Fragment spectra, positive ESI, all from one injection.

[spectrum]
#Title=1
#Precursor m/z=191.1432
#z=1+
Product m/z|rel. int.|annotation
81.070|0.06|C6H9+ (C7H10O lost)
83.049|0.03|C5H7O+ (C8H12 lost)
93.070|0.03|C7H9+ (C6H10O lost)
105.070|0.04|C8H9+ (C5H10O lost)
107.086|0.05|C8H11+ (C5H8O lost)
109.065|0.05|C7H9O+ (C6H10 lost)
117.070|0.03|C9H9+ (C4H10O lost)
119.086|0.03|C9H11+ (C4H8O lost)
121.065|0.09|C8H9O+ (C5H10 lost)
121.101|0.07|C9H13+ (C4H6O lost)
131.086|0.07|C10H11+ (C3H8O lost)
133.101|0.05|C10H13+ (C3H6O lost)
135.081|0.04|C9H11O+ (C4H8 lost)
135.117|0.03|C10H15+ (C3H4O lost)
145.101|0.19|C11H13+ (C2H6O lost)
149.096|0.06|C10H13O+ (C3H6 lost)
150.027|0.03|
163.112|0.11|C11H15O+ (C2H4 lost)
173.096|0.20|
173.133|0.04|C13H17+ (H2O lost)
176.083|0.05|
191.143|1.00|C13H19O+ precursor
ID: Ion formula C13H19O+; adduct and structure open. (p = 1.00). Eluted at 561 s.

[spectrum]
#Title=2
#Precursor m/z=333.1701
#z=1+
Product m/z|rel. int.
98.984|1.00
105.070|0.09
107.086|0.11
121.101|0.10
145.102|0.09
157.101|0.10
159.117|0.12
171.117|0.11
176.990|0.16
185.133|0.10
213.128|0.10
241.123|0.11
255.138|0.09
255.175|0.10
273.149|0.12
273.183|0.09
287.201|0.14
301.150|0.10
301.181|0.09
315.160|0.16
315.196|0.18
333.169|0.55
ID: Ion formula C19H25O5+; adduct and structure open. This scan alone may not settle the call. Eluted at 562 s.

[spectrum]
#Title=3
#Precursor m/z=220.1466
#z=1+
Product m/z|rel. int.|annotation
81.070|0.11|C6H9+ (C5H14ClNO lost)
83.086|0.39|C6H11+ (C5H12ClNO lost)
86.060|0.08|C4H8NO+ (C7H15Cl lost)
88.076|0.04|C4H10NO+ (C7H13Cl lost)
93.070|0.13|C7H9+ (C4H14ClNO lost)
95.086|0.09|C7H11+ (C4H12ClNO lost)
97.065|0.16|C6H9O+ (C5H14ClN lost)
97.101|0.08|C7H13+ (C4H10ClNO lost)
100.076|0.14|C5H10NO+ (C6H13Cl lost)
107.086|0.14|C8H11+ (C3H12ClNO lost)
109.101|0.09|C8H13+ (C3H10ClNO lost)
111.081|0.14|C7H11O+ (C4H12ClN lost)
114.092|0.13|C6H12NO+ (C5H11Cl lost)
121.101|0.10|
123.117|0.04|C9H15+ (C2H8ClNO lost)
125.096|0.06|
125.133|0.05|C9H17+ (C2H6ClNO lost)
128.107|0.07|C7H14NO+ (C4H9Cl lost)
149.133|0.46|
167.143|0.24|
184.170|0.17|C11H22NO+ (HCl lost)
220.147|1.00|C11H23ClNO+ precursor
ID: Tentative composition C11H23ClNO+. (p = 0.78). Eluted at 564 s.

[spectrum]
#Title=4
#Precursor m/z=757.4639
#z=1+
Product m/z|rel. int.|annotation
81.070|0.03|C6H9+
93.070|0.02|C7H9+
95.086|0.02|C7H11+
105.070|0.03|C8H9+
109.065|0.03|C7H9O+
112.113|0.03|C7H14N+
121.065|0.04|C8H9O+
121.102|0.03|C9H13+
133.102|0.03|C10H13+
147.081|0.02|C10H11O+
155.108|0.02|
159.933|0.02|
248.203|0.03|
529.304|0.03|
618.123|0.02|
652.329|0.02|
661.422|0.04|C40H57N2O6+ (C2H8O4 lost)
679.432|0.12|C40H59N2O7+ (C2H6O3 lost)
697.445|0.28|C40H61N2O8+ (C2H4O2 lost)
698.995|0.02|
739.453|0.11|C42H63N2O9+ (H2O lost)
757.467|1.00|C42H65N2O10+ precursor
ID: Ion C42H65N2O10+, likely [M+H]+ of C42H64N2O10; structure open. (p = 0.72). Eluted at 566 s.

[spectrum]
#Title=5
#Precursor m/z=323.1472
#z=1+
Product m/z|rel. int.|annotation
93.070|0.04|C7H9+
95.086|0.04|C7H11+
105.070|0.05|C8H9+
107.086|0.06|C8H11+
109.065|0.05|C7H9O+
119.086|0.06|C9H11+
121.101|0.06|C9H13+
133.101|0.05|C10H13+ (C5H11NaO6 lost)
149.096|0.05|C10H13O+ (C5H11NaO5 lost)
157.101|0.05|C12H13+ (C3H11NaO6 lost)
171.117|0.06|C13H15+ (C2H9NaO6 lost)
175.112|0.04|C12H15O+ (C3H9NaO5 lost)
185.133|0.04|C14H17+ (CH7NaO6 lost)
189.091|0.06|C12H13O2+ (C3H11NaO4 lost)
203.107|0.05|C13H15O2+ (C2H9NaO4 lost)
231.139|0.06|C15H19O2+ (H5NaO4 lost)
245.154|0.07|
251.126|0.19|C12H20NaO4+ (C3H4O2 lost)
263.165|0.06|
291.160|0.11|
305.176|0.05|
323.147|1.00|C15H24NaO6+ precursor
ID: Tentative composition C15H24NaO6+. This scan alone may not settle the call. (p = 0.84). Eluted at 567 s.

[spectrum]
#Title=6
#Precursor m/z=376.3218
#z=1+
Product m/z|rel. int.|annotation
98.060|0.33|C5H8NO+
116.071|1.00|C5H10NO2+
184.134|0.81|C10H18NO2+ (C14H24 lost)
341.176|0.05|
376.322|0.57|C24H42NO2+ precursor
ID: Ion C24H42NO2+, likely [M+H]+ of C24H41NO2; structure open. (p = 0.72). Eluted at 567 s.

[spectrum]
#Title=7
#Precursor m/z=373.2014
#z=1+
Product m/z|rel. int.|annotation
81.070|0.09|C6H9+
93.070|0.12|C7H9+
95.086|0.11|C7H11+
109.101|0.09|C8H13+
119.085|0.11|C9H11+
121.101|0.09|C9H13+
133.101|0.10|C10H13+
143.086|0.08|C11H11+
145.102|0.09|C11H13+
157.102|0.08|C12H13+
159.117|0.09|C12H15+
171.117|0.11|C13H15+
185.133|0.09|C14H17+ (C8H12O5 lost)
211.113|0.09|C15H15O+ (C7H14O4 lost)
253.123|0.08|C17H17O2+ (C5H12O3 lost)
295.170|0.12|C20H23O2+ (C2H6O3 lost)
313.180|0.09|C20H25O3+ (C2H4O2 lost)
327.196|0.09|C21H27O3+ (CH2O2 lost)
341.137|0.19|
341.175|0.08|C21H25O4+ (CH4O lost)
355.192|0.16|C22H27O4+ (H2O lost)
373.200|1.00|C22H29O5+ precursor
ID: Ion formula C22H29O5+; adduct and structure open. (p = 1.00). Eluted at 568 s.
Candidates, with the chance of each: Neoquassin, COC1=CC(C)C2CC3OC(O)CC4C(C)=C(OC)C(=O)C(C2(C)C1=O)C34C as [M+H-H2O]+ (15%) | COCc1occ2c1CCC1(C)C3=CC4OC4(C(C)C)C(O)C34OC4CC21 as [M+H]+ (8%) | COC1C23OC2CC2c4coc(CO)c4CCC2(C)C3=CC2OC21C(C)C as [M+H]+ (7%) | COCc1occ2c1CCC1(C)C3=CC4OC4(C(C)C)C(O)C34CC(O4)C21 as [M+H]+ (5%) | other (65%)

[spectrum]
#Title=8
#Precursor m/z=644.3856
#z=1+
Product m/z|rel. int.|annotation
81.070|0.07|C6H9+
85.029|0.07|C4H5O2+
85.101|0.07|C6H13+
91.039|0.07|C3H7O3+
95.086|0.12|C7H11+
97.029|0.05|C5H5O2+
97.101|0.04|C7H13+
109.101|0.08|C8H13+
145.050|0.06|C6H9O4+
163.060|0.05|C6H11O5+
211.206|0.21|C14H27O+
229.217|0.05|C14H29O2+
285.243|1.00|C17H33O3+
303.254|0.21|C17H35O4+
ID: Tentative composition C29H58NO14+. Eluted at 569 s.

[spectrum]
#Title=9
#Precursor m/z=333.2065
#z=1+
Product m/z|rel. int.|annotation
95.086|0.26|C7H11+
105.034|0.51|C7H5O+
107.086|0.27|C8H11+
119.086|0.27|C9H11+
157.102|0.27|C12H13+ (C8H16O4 lost)
159.117|0.25|C12H15+ (C8H14O4 lost)
171.117|0.37|C13H15+ (C7H14O4 lost)
213.092|0.32|
213.127|0.29|C15H17O+ (C5H12O3 lost)
241.123|0.26|
255.138|0.26|C17H19O2+ (C3H10O2 lost)
259.097|0.29|
273.149|0.29|C17H21O3+ (C3H8O lost)
273.183|0.25|
287.129|0.92|
287.164|0.26|C18H23O3+ (C2H6O lost)
287.201|0.48|C19H27O2+ (CH2O2 lost)
297.185|0.26|C20H25O2+ (2 H2O lost)
301.144|0.25|
315.160|0.25|
315.196|0.52|C20H27O3+ (H2O lost)
333.207|1.00|C20H29O4+ precursor
ID: Ion formula C20H29O4+; adduct and structure open. (p = 1.00). Eluted at 570 s.

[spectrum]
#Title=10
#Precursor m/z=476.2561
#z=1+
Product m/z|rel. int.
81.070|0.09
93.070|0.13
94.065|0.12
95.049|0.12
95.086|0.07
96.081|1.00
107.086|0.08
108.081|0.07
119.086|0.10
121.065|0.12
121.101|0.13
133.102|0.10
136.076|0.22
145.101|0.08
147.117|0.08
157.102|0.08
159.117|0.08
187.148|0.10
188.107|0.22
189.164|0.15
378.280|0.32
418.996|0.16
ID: Candidate ion formulas, none certain: C26H39NO5P+ (95% of fragment height). Precursor loses H3PO4 to 378.280. Low-mass fragments fit 159.117 C12H15+, 157.102 C12H13+, 147.117 C11H15+, 145.101 C11H13+, 136.076 C8H10NO+, 133.102 C10H13+, 121.101 C9H13+, 121.065 C8H9O+, 119.086 C9H11+, 108.081 C7H10N+, 107.086 C8H11+, 96.081 C6H10N+, 95.086 C7H11+, 95.049 C6H7O+, 94.065 C6H8N+, 93.070 C7H9+, 81.070 C6H9+. Eluted at 572 s.

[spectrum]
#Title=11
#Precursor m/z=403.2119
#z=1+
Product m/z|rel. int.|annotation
81.070|0.10|C6H9+
93.070|0.10|C7H9+
95.049|0.11|C6H7O+
95.086|0.10|C7H11+
105.070|0.11|C8H9+
107.086|0.14|C8H11+
109.065|0.12|C7H9O+
109.101|0.13|C8H13+
119.086|0.14|C9H11+
121.101|0.13|C9H13+
123.081|0.14|C8H11O+
133.101|0.11|C10H13+
145.102|0.13|C11H13+
147.081|0.14|C10H11O+
159.117|0.11|C12H15+
171.118|0.10|C13H15+
173.096|0.10|C12H13O+
325.180|0.12|C21H25O3+ (C2H6O3 lost)
357.209|0.11|
371.185|0.10|C22H27O5+ (CH4O lost)
385.199|0.17|
403.211|1.00|C23H31O6+ precursor
ID: Ion formula C23H31O6+; adduct and structure open. (p = 0.97). Eluted at 572 s.

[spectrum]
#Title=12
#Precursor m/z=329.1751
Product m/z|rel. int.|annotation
81.070|0.16|C6H9+
93.070|0.18|C7H9+
95.086|0.25|C7H11+
98.984|0.50|
107.086|0.20|C8H11+
119.086|0.16|C9H11+
121.101|0.18|C9H13+
123.081|0.15|C8H11O+
133.101|0.18|C10H13+ (C10H12O4 lost)
145.102|0.14|C11H13+ (C9H12O4 lost)
157.102|0.17|C12H13+ (C8H12O4 lost)
159.117|0.17|C12H15+ (C8H10O4 lost)
171.117|0.14|C13H15+ (C7H10O4 lost)
195.118|0.18|C15H15+ (C5H10O4 lost)
209.133|0.17|C16H17+ (C4H8O4 lost)
251.143|0.15|C18H19O+ (C2H6O3 lost)
269.154|0.24|C18H21O2+ (C2H4O2 lost)
279.162|0.18|
283.170|0.27|C19H23O2+ (CH2O2 lost)
297.149|0.17|C19H21O3+ (CH4O lost)
311.164|0.27|C20H23O3+ (H2O lost)
329.174|1.00|C20H25O4+ precursor
ID: Ion formula C20H25O4+; adduct and structure open. (p = 0.99). Eluted at 573 s.

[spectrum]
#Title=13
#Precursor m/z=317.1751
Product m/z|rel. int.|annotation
81.070|0.13|C6H9+
95.086|0.13|C7H11+
105.034|0.23|C7H5O+
107.086|0.15|C8H11+
119.086|0.18|C9H11+ (C10H14O4 lost)
145.101|0.14|C11H13+ (C8H12O4 lost)
157.102|0.15|C12H13+ (C7H12O4 lost)
159.117|0.15|C12H15+ (C7H10O4 lost)
161.096|0.13|C11H13O+ (C8H12O3 lost)
173.096|0.13|C12H13O+ (C7H12O3 lost)
183.117|0.13|C14H15+ (C5H10O4 lost)
197.133|0.18|C15H17+ (C4H8O4 lost)
211.149|0.14|C16H19+ (C3H6O4 lost)
225.128|0.15|C16H17O+ (C3H8O3 lost)
239.144|0.14|C17H19O+ (C2H6O3 lost)
243.138|0.14|C16H19O2+ (C3H6O2 lost)
257.154|0.22|C17H21O2+ (C2H4O2 lost)
271.170|0.28|C18H23O2+ (CH2O2 lost)
285.149|0.16|C18H21O3+ (CH4O lost)
299.165|0.31|C19H23O3+ (H2O lost)
299.201|0.24|
317.174|1.00|C19H25O4+ precursor
ID: Ion C19H25O4+, likely [M+H]+ of C19H24O4; structure open. (p = 0.74). Eluted at 574 s.

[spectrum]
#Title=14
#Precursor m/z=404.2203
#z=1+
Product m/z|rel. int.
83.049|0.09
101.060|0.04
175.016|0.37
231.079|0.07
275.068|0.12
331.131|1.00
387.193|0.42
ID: Reads as metal adduct ion. (p = 0.57). Eluted at 575 s.

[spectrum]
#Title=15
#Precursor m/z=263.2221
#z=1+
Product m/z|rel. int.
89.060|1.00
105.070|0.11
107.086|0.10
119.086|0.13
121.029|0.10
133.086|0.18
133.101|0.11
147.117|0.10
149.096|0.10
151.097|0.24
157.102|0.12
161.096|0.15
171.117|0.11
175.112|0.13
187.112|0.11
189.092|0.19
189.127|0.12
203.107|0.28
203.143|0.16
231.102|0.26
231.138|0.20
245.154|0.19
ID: Tentative composition C14H31O4+. Eluted at 575 s.

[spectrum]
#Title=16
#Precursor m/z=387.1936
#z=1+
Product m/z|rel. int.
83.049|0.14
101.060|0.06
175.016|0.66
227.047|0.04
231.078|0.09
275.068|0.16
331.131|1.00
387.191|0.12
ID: Candidate ion formulas, none certain: C19H32O6P+ (100% of fragment height). Assuming C19H32O6P+: main product ions: 331.131 C15H24O6P+, 275.068 C11H16O6P+, 231.078 C10H16O4P+, 227.047 C10H12O4P+, 175.016 C6H8O4P+, 101.060 C5H9O2+, 83.049 C5H7O+. Precursor loses C4H8 to 331.131. Eluted at 575 s.

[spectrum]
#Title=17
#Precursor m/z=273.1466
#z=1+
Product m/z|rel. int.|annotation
105.070|0.04|C8H9+ (C7H13NaO3 lost)
107.086|0.04|C8H11+ (C7H11NaO3 lost)
119.086|0.04|C9H11+ (C6H11NaO3 lost)
131.086|0.03|C10H11+ (C5H11NaO3 lost)
143.085|0.03|C11H11+ (C4H11NaO3 lost)
145.102|0.04|C11H13+ (C4H9NaO3 lost)
157.101|0.05|C12H13+ (C3H9NaO3 lost)
159.117|0.04|C12H15+ (C3H7NaO3 lost)
171.117|0.09|C13H15+ (C2H7NaO3 lost)
185.096|0.03|C13H13O+ (C2H9NaO2 lost)
185.132|0.05|C14H17+ (CH5NaO3 lost)
195.117|0.04|C15H15+ (H7NaO3 lost)
199.112|0.07|C14H15O+ (CH7NaO2 lost)
213.128|0.10|C15H17O+ (H5NaO2 lost)
215.143|0.04|C15H19O+ (H3NaO2 lost)
227.144|0.03|
227.179|0.03|
241.123|0.04|
255.101|0.03|
255.138|0.04|
255.175|0.05|
273.147|1.00|C15H22NaO3+ precursor
ID: Ion C15H22NaO3+, likely [M+Na]+ of C15H22O3; structure open. This scan alone may not settle the call. (p = 0.88). Eluted at 577 s.

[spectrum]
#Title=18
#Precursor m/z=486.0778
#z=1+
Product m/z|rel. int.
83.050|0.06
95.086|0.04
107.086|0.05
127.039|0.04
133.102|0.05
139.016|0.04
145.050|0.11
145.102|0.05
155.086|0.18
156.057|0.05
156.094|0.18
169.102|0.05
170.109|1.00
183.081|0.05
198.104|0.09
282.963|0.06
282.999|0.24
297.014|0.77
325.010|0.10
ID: Candidate ion formulas, none certain: C17H22NNaO12P+ (100% of fragment height). Precursor loses C8H13NO5 to 282.999. Low-mass fragments fit 155.086 C12H11+, 145.050 C6H9O4+, 83.050 C5H7O+. Eluted at 579 s.

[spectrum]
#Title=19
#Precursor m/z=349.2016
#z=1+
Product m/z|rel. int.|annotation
81.070|0.40|C6H9+
85.102|0.44|C6H13+
105.070|0.36|C8H9+
107.086|0.47|C8H11+
109.101|0.37|C8H13+
119.086|0.39|C9H11+
121.101|0.35|C9H13+
133.102|0.41|C10H13+
145.102|0.40|C11H13+
157.101|0.37|C12H13+ (C8H16O5 lost)
159.117|0.38|C12H15+ (C8H14O5 lost)
171.117|0.36|C13H15+ (C7H14O5 lost)
173.133|0.43|C13H17+ (C7H12O5 lost)
220.178|0.47|
257.155|0.42|C17H21O2+ (C3H8O3 lost)
271.170|0.42|C18H23O2+ (C2H6O3 lost)
289.180|0.36|C18H25O3+ (C2H4O2 lost)
299.164|0.36|C19H23O3+ (CH6O2 lost)
303.196|0.35|C19H27O3+ (CH2O2 lost)
317.175|0.53|C19H25O4+ (CH4O lost)
331.191|0.60|C20H27O4+ (H2O lost)
349.201|1.00|C20H29O5+ precursor
ID: Ion C20H29O5+, likely [M+H]+ of C20H28O5; structure open. (p = 0.77). Eluted at 580 s.

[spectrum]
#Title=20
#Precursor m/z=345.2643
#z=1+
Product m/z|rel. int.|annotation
79.055|0.25|C6H7+
81.070|0.40|C6H9+
85.101|0.53|C6H13+
93.070|0.34|C7H9+
95.086|0.54|C7H11+
97.102|0.24|C7H13+
107.086|0.43|C8H11+
109.102|0.30|C8H13+
113.096|0.67|C7H13O+
119.086|0.28|C9H11+
121.101|0.57|C9H13+
125.096|0.33|C8H13O+
133.102|0.27|C10H13+
139.112|0.37|C9H15O+
147.117|0.26|C11H15+ (C8H22O5 lost)
149.096|0.33|C10H13O+ (C9H24O4 lost)
165.128|0.24|C11H17O+ (C8H20O4 lost)
185.118|0.25|C10H17O3+ (C9H20O2 lost)
277.217|1.00|C18H29O2+ (CH8O3 lost)
295.228|0.64|C18H31O3+ (CH6O2 lost)
309.244|0.37|C19H33O3+ (2 H2O lost)
327.196|0.33|
ID: A weak lead: FA 18:1;O3 methyl ester, C19H36O5, [M+H]+. (p = 0.51). Eluted at 580 s.

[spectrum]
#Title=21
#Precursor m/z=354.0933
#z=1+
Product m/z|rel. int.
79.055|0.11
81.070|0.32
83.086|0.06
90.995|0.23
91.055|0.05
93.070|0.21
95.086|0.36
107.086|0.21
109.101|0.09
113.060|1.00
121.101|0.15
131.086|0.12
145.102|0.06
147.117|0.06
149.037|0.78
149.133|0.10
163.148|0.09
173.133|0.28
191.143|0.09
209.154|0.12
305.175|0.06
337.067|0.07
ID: Candidate ion formulas, none certain: C17H21ClNO3S+ (97% of fragment height). Low-mass fragments fit 149.133 C11H17+, 147.117 C11H15+, 145.102 C11H13+, 131.086 C10H11+, 121.101 C9H13+, 113.060 C6H9O2+, 109.101 C8H13+, 107.086 C8H11+, 95.086 C7H11+, 93.070 C7H9+, 91.055 C7H7+, 83.086 C6H11+, 81.070 C6H9+, 79.055 C6H7+. Eluted at 581 s.

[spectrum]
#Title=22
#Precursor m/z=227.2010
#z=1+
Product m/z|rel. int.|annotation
81.070|0.23|C6H9+ (C8H18O2 lost)
83.086|0.25|C6H11+ (C8H16O2 lost)
85.065|0.17|C5H9O+ (C9H18O lost)
93.070|0.16|C7H9+ (C7H18O2 lost)
95.086|0.93|C7H11+ (C7H16O2 lost)
97.101|0.10|C7H13+ (C7H14O2 lost)
99.081|0.11|C6H11O+ (C8H16O lost)
107.086|0.37|C8H11+ (C6H16O2 lost)
109.101|0.92|C8H13+ (C6H14O2 lost)
111.117|0.08|C8H15+ (C6H12O2 lost)
121.101|0.57|C9H13+ (C5H14O2 lost)
123.117|0.40|C9H15+ (C5H12O2 lost)
125.096|0.06|C8H13O+ (C6H14O lost)
127.112|0.08|C8H15O+ (C6H12O lost)
135.117|0.48|
139.112|0.07|C9H15O+ (C5H12O lost)
149.133|0.51|C11H17+ (C3H10O2 lost)
151.148|0.76|C11H19+ (C3H8O2 lost)
153.128|0.07|C10H17O+ (C4H10O lost)
186.186|1.00|
191.180|0.56|C14H23+ (2 H2O lost)
227.201|0.08|C14H27O2+ precursor
ID: Ion C14H27O2+, likely [M+H]+ of C14H26O2; structure open. (p = 0.98). Eluted at 585 s.

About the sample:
Source given for the study: environmental samples
MS platform: Q Exactive
Study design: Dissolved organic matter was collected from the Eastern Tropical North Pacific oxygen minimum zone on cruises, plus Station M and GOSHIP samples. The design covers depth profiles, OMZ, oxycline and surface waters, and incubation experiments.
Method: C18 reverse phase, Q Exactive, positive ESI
Extract: solid phase extraction (PPL), methanol
Material: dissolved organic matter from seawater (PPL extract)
Study: Lab ETNP 2017 and 2018
Keywords: DOM, marine metabolomes
MassIVE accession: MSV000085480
